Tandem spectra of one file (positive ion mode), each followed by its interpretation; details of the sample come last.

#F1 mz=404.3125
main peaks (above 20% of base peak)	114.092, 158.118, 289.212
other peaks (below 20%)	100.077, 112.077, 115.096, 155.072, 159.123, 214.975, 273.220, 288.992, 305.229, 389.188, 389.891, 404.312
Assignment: Formula candidates: C20H42N3O5+ (78% of fragment height). Top candidate: [M+H]+ of C20H41N3O5. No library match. RT 0.5 min.

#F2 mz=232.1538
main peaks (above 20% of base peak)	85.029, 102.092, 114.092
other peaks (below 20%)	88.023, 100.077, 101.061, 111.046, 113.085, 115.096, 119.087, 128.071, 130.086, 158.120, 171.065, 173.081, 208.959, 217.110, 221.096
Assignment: Losses from the precursor: C3H9N to 173.081. C11H22NO4+; most likely C11H22NO4 as [M]+. No structure assigned. Estimated probability 0.76. RT 0.7 min.

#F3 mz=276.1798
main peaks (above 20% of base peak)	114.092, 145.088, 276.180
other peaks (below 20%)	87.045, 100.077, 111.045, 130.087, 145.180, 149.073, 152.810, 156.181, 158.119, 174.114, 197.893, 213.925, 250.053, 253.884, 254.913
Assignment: Tentative composition C11H27NNaO5+. This ion alone may not settle the call. Estimated probability 0.73. RT 1.2 min.

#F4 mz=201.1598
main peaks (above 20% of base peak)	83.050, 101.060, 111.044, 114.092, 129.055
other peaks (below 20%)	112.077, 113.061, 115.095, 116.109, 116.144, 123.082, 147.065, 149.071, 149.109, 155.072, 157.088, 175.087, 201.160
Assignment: C10H21N2O2+; most likely C10H20N2O2 as [M+H]+. No structure assigned. Estimated probability 0.96. RT 1.8 min.

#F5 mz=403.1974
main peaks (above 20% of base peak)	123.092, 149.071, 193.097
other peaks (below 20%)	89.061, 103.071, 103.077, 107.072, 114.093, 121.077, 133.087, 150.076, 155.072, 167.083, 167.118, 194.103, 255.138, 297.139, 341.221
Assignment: Fragments with one fitting formula: 89.061 C4H9O2+. Formula candidates: C20H27N4O5+ (92% of fragment height). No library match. RT 2.2 min.

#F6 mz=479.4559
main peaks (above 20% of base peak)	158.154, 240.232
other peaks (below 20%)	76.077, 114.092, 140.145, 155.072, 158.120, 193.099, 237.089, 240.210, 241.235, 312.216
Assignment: The ion at 240.232 would be the monomer if this is a proton-bound dimer. Fragments with one fitting formula: 158.120 C8H16NO2+. Formula candidates: C30H59N2O2+ (84% of fragment height). Top candidate: [M+H]+ of C30H58N2O2. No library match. RT 2.3 min.

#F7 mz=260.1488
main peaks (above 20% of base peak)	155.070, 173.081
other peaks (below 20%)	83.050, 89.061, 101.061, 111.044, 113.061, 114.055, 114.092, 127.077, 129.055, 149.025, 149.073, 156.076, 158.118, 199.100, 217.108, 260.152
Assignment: Losses from the precursor: C6H10O4 to 114.092. Tentative composition C12H22NO5+. Estimated probability 0.54. RT 2.6 min.

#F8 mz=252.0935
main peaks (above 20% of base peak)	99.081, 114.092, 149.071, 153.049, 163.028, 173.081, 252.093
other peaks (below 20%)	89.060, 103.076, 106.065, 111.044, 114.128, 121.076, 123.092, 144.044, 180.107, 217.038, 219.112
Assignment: Fragments with one fitting formula: 89.060 C4H9O2+. No confident formula. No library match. RT 2.6 min.

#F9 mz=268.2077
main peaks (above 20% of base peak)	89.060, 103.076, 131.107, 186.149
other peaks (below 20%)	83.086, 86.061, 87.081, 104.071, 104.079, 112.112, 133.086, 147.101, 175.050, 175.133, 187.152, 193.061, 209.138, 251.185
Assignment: Fragments with one fitting formula: 112.112 C7H14N+, 83.086 C6H11+. No confident formula. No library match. RT 3.1 min.

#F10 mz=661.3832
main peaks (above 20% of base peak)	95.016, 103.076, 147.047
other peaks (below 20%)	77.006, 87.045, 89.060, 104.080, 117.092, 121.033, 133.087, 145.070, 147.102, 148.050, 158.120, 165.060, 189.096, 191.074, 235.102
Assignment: Fragments with one fitting formula: 158.120 C8H16NO2+, 89.060 C4H9O2+, 87.045 C4H7O2+. No confident formula. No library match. RT 3.2 min.

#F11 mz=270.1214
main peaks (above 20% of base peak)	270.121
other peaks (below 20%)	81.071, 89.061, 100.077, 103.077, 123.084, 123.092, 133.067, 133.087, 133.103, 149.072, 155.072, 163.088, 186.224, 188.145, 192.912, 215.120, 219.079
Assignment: Tentative composition C13H17N3NaO2+. This ion alone may not settle the call. Estimated probability 0.67. RT 3.8 min.

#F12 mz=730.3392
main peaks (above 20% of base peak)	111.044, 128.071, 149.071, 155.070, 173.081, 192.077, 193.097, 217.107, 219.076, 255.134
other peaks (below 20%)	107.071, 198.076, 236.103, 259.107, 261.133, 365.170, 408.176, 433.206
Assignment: No confident formula. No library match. RT 4.0 min.

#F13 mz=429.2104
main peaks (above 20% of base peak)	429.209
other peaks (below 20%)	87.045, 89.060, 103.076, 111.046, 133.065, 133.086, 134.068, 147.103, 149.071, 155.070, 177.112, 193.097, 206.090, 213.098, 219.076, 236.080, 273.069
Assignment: C19H34NaO9+; most likely C19H34O9 as [M+Na]+. No structure assigned. This ion alone may not settle the call. Estimated probability 0.81. RT 4.4 min.

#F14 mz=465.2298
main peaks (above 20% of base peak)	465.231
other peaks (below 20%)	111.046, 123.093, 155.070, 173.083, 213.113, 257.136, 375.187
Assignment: Tentative composition C21H37O11+. This scan alone may not settle the call. RT 5.0 min.

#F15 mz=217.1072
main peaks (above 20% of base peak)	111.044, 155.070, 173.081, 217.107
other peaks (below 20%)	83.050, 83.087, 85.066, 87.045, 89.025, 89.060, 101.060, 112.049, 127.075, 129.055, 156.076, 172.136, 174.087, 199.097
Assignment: [M+H]+ of C10H16O5; best candidate, uncertain: Lactone G (AA-DEG), O=C1CCCCC(=O)OCCOCCO1. Estimated probability 0.63. RT 8.1 min.
Candidates for C10H16O5 [M+H]+, with the chance of each: 63% Lactone G (AA-DEG), O=C1CCCCC(=O)OCCOCCO1; 37% not listed

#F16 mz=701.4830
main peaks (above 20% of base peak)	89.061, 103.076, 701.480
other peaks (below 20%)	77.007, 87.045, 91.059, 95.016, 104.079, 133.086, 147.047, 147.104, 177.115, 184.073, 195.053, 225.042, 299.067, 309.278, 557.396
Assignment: C36H70NaO11+; most likely C36H70O11 as [M+Na]+. No structure assigned. This ion alone may not settle the call. Estimated probability 0.72. RT 8.3 min.

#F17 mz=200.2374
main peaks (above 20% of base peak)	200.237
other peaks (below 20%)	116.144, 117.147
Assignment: The ion is C13H30N+. Likely class: Organonitrogen compounds. Estimated probability 1.00. RT 9.4 min.

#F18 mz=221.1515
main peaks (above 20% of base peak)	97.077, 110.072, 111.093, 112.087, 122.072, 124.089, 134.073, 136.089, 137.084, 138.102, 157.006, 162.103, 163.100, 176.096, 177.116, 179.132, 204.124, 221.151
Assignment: Losses from the precursor: NH3 to 204.124, C2H7N to 176.096. C10H17N6+; most likely C10H16N6 as [M+H]+. No structure assigned. Estimated probability 0.81. RT 10.0 min.

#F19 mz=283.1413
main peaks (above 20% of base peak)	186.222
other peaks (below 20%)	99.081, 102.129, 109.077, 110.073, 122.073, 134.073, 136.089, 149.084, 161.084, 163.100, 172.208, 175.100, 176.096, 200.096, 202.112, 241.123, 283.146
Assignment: Fragments with one fitting formula: 109.077 C6H9N2+, 102.129 C6H16N+. No confident formula. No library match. RT 10.2 min.

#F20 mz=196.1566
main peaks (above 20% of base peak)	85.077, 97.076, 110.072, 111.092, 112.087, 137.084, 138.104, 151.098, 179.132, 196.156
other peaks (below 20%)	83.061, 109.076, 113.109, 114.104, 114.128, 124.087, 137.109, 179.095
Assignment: Losses from the precursor: NH3 to 179.132, C2H7N to 151.098, C3H9N to 137.084. Tentative composition C9H18N5+. Estimated probability 0.88. RT 10.2 min.

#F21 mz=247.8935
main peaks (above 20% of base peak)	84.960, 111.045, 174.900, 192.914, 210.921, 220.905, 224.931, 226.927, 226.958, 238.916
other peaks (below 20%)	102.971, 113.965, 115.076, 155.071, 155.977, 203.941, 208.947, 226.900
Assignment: Reads as inorganic or metal-containing ion. Estimated probability 0.80. RT 11.1 min.

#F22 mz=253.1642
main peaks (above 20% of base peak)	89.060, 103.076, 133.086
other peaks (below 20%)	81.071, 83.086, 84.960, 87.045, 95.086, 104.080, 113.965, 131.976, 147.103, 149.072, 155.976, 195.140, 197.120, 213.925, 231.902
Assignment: Tentatively 2,5,8,11,14-Pentaoxahexadecan-16-ol, COCCOCCOCCOCCOCCO or a related isomer (C11H24O6, [M+H]+). Estimated probability 0.62. RT 11.2 min.
Candidates for C11H24O6 [M+H]+, with the chance of each: 23% 2,5,8,11,14-Pentaoxahexadecan-16-ol, COCCOCCOCCOCCOCCO; 77% not listed

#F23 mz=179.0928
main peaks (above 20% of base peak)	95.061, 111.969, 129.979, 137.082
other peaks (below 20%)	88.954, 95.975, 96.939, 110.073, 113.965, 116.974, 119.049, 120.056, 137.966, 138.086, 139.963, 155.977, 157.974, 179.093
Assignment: Losses from the precursor: C2H2O to 137.082. Tentative composition C8H11N4O+. This scan alone may not settle the call. RT 11.3 min.

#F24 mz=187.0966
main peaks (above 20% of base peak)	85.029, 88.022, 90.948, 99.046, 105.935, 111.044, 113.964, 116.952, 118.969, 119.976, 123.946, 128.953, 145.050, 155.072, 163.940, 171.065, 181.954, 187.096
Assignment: Losses from the precursor: C3H6 to 145.050. Tentative composition C9H15O4+. Some main peaks are unassigned, so the spectrum may be mixed. RT 11.4 min.

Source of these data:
Sample origin: Homo sapiens
Instrument: Q Exactive
Study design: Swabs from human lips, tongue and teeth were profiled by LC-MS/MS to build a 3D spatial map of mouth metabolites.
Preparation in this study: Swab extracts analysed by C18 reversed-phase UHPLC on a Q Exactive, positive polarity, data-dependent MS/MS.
Material: mouth swab
Method: C18 RP-UHPLC, Q Exactive, positive mode
Dataset: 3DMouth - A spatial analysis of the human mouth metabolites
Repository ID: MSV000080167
